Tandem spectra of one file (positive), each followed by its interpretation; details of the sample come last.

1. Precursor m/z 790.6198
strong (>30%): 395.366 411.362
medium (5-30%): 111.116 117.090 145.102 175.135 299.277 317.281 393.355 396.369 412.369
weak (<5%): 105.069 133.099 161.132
Fragments with one fitting formula: 145.102 C11H13+, 111.116 C8H15+. Eluted at 1188 s.

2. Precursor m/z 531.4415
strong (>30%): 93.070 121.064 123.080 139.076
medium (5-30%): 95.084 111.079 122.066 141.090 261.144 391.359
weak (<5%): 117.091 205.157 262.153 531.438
Tentative composition C34H59O4+. A better scan would help confirm this. Eluted at 1189 s.
Peaks:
93.070 = C7H9+
121.064 = C8H9O+
123.080 = C8H11O+
139.076 = C8H11O2+
391.359 = C26H47O2+
531.438 = C34H59O4+ (precursor)

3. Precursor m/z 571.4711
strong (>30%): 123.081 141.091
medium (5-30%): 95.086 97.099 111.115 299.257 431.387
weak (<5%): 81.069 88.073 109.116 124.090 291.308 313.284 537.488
Tentative composition C37H63O4+. Eluted at 1197 s.
Peaks:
81.069 = C6H9+
95.086 = C7H11+
123.081 = C8H11O+
141.091 = C8H13O2+
291.308 = C21H39+

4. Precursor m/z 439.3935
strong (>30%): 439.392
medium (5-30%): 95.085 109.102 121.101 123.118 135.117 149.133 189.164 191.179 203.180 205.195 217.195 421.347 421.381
Ion formula C31H51O+; adduct and structure open. Likely class: Prenol lipids. Eluted at 1203 s.
Peaks:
95.085 = C7H11+
109.102 = C8H13+
189.164 = C14H21+
203.180 = C15H23+
205.195 = C15H25+
217.195 = C16H25+
439.392 = C31H51O+ (precursor)

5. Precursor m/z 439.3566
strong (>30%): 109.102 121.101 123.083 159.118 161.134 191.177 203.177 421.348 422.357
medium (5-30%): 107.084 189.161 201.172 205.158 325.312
Mass differences fit H2O to 421.348. Fragments with one fitting formula: 109.102 C8H13+. Eluted at 1188 s.

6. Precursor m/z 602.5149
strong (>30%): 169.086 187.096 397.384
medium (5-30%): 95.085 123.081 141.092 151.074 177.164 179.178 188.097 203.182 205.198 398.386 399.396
Likely formula C38H64O4 ([M+NH4]+, ion C38H68NO4+). Eluted at 1187 s.
Peaks:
95.085 = C7H11+
123.081 = C8H11O+
141.092 = C8H13O2+
169.086 = C9H13O3+
177.164 = C13H21+
187.096 = C9H15O4+
397.384 = C29H49+

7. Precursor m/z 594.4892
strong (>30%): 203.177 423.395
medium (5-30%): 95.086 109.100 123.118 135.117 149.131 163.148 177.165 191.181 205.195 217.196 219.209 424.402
Tentative composition C39H64NO3+. A better scan would help confirm this. Eluted at 1193 s.

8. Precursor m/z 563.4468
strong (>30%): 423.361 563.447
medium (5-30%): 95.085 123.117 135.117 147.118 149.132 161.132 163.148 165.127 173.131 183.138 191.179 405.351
Tentative composition C38H59O3+. Eluted at 1186 s.
Peaks:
95.085 = C7H11+
165.127 = C11H17O+
183.138 = C11H19O2+
191.179 = C14H23+
405.351 = C30H45+
423.361 = C30H47O+
563.447 = C38H59O3+ (precursor)

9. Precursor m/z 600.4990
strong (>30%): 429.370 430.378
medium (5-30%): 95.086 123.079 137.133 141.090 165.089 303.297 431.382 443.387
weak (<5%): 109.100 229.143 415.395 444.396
Fragments with one fitting formula: 137.133 C10H17+, 95.086 C7H11+. Eluted at 1196 s.

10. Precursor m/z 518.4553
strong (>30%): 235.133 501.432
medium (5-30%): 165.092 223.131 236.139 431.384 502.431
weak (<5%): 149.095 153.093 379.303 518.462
Ranked ion formulas (unconfirmed): C33H60NO3+ (47% of fragment height). If C33H60NO3+: peaks explained: 501.432 C33H57O3+, 235.133 C14H19O3+, 165.092 C10H13O2+. Eluted at 1190 s.

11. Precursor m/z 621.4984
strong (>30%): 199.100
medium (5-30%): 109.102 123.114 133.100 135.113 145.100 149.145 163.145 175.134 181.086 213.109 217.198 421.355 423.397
Fragments with one fitting formula: 109.102 C8H13+. Eluted at 1184 s.

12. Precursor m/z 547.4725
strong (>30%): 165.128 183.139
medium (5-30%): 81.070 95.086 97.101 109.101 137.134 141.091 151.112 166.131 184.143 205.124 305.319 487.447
Ranked ion formulas (unconfirmed): C35H63O4+ (78% of fragment height). If C35H63O4+: fragment formulas: 205.124 C13H17O2+, 183.139 C11H19O2+, 165.128 C11H17O+, 151.112 C10H15O+, 141.091 C8H13O2+, 137.134 C10H17+, 109.101 C8H13+, 97.101 C7H13+, 95.086 C7H11+, 81.070 C6H9+. Eluted at 1185 s.

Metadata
Source given for the study: eudicotyledons
MS platform: Maxis II q-TOF
Preparation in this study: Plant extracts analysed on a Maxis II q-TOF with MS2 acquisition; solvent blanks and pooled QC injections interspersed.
Project: Various plant parts
Keywords: Euphorbia, LC-MS
